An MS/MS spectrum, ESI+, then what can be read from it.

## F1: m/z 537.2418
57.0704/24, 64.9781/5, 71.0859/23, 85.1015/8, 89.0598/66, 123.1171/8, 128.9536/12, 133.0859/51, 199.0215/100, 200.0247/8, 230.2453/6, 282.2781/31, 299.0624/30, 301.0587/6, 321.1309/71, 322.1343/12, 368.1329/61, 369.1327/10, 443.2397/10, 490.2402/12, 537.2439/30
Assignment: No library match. No confident formula. Fragments with one fitting formula: 123.1171 C9H15+, 89.0598 C4H9O2+, 85.1015 C6H13+, 71.0859 C5H11+, 57.0704 C4H9+. Often a marker: 89.0598 (polyethylene glycol unit); isomers are possible. Eluted at 4.6 min.

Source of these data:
Instrument: Q Exactive
Study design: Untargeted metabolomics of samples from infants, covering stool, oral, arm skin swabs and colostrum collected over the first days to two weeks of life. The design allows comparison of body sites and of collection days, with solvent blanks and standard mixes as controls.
Run type: blank
Method: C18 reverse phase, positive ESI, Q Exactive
